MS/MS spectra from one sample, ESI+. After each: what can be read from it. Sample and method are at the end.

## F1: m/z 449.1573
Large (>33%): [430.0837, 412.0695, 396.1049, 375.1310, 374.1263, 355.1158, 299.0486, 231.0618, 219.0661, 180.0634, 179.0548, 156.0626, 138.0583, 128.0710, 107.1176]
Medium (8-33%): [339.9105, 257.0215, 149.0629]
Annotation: Tentative composition C26H25O7+. This ion alone may not settle the call. Some main peaks are unassigned, so the spectrum may be mixed. Retention 295 s.

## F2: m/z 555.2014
Large (>33%): [555.2019 [C29H32N4NaO4S+ precursor]]
Medium (8-33%): [486.1488, 482.8896, 474.1292, 431.0999 [C22H20N2NaO4S+], 430.0840, 422.0810 [C24H17NNaO3S+], 415.0934, 412.0813, 411.1854, 389.6881, 330.2849, 294.0344, 275.0116, 257.0044, 253.2975, 105.0289 [C2H5N2O3+], 102.0155 [CH5NNaO3+]]
Annotation: Tentatively CSCCC(NC(=O)C1Cc2c([nH]c3ccccc23)C2c3ccccc3C(=O)N12)C(=O)NCC1CCCO1 or a related isomer (C29H32N4O4S, [M+Na]+). This ion alone may not settle the call. Retention 295 s.

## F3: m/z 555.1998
Large (>33%): [555.2066 [C29H32N4NaO4S+ precursor], 495.1028, 474.1548, 468.1195, 464.1330 [C27H23NNaO3S+], 455.1297, 444.0645, 431.0751 [C20H16N4NaO4S+], 430.0840, 421.0756, 402.0829, 390.0851, 378.1180, 310.8374, 216.9050, 184.0293, 160.0372, 121.9587]
Annotation: Tentative composition C29H32N4NaO4S+. This ion alone may not settle the call. Retention 297 s.

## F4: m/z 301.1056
Large (>33%): [241.0865 [C15H13O3+], 213.0909 [C14H13O2+]]
Medium (8-33%): [256.1120, 255.1014 [C16H15O3+], 243.0870, 242.0895, 227.1049 [C15H15O2+], 214.0988, 212.9253, 199.0697, 198.0718, 185.0956 [C13H13O+], 181.0580, 172.0493, 142.0812, 133.0037, 127.0353, 122.9323]
Annotation: Likely formula C17H16O5 ([M+H]+, ion C17H17O5+). Retention 305 s.
Possible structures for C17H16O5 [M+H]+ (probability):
  Cc1oc2cc3oc(=O)c(CCC(=O)O)c(C)c3cc2c1C: 37%
  Cc1coc2c(C)c3oc(=O)c(CCC(=O)O)c(C)c3cc12: 28%
  other: 35%

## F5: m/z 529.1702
Large (>33%): [245.0796, 217.0886]
Medium (8-33%): [246.0804, 218.0951, 168.8962]
Small (<8%): [477.2768, 433.9644, 429.1310, 409.8506, 399.1509 [C22H24ClN2O3+], 263.0510, 248.0884, 238.7389, 232.1212, 217.0486, 201.1389, 174.0723, 167.0004 [C7H4ClN2O+]]
Annotation: [M+H]+ of C27H29ClN2O7; probably CCC(NC(=O)Cc1c(C)c2ccc(OC)c(C)c2oc1=O)C(=O)NC(Cc1ccc(Cl)cc1)C(=O)O or a near isomer. Class: Carboxylic acids and derivatives. Retention 310 s.
Possible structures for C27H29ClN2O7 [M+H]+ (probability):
  CCC(NC(=O)Cc1c(C)c2ccc(OC)c(C)c2oc1=O)C(=O)NC(Cc1ccc(Cl)cc1)C(=O)O: 83%
  other: 17%

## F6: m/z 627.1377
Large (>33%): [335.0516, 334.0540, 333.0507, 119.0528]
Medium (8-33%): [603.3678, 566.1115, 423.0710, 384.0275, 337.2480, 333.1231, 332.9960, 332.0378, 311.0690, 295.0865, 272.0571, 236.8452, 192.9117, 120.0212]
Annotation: Unknown. Retention 315 s.

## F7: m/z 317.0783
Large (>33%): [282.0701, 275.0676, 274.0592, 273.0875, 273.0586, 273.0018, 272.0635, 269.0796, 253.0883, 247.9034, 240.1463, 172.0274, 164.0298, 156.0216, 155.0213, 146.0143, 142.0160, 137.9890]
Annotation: Tentative composition C18H14NaO4+. This ion alone may not settle the call. Some main peaks are unassigned, so the spectrum may be mixed. Retention 316 s.

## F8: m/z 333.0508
Large (>33%): [272.0601]
Medium (8-33%): [281.0667, 274.0606, 273.0628, 173.0395, 164.0305, 146.0181]
Small (<8%): [283.0872, 282.0968, 272.1535, 272.1113, 264.0700, 253.0871 [C16H13O3+], 236.1778, 179.0867 [C14H11+], 168.0643, 163.9740, 148.9924]
Annotation: Tentative composition C18H14KO4+. This ion alone may not settle the call. Retention 316 s.

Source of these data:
MS platform: maXis
Sample: method: Bruker maXis qTOF, positive ESI, C18 reversed phase LC-MS/MS; run type: standard; material: natural product library compound MLS001157935
Data set: NIH Natural Products Library
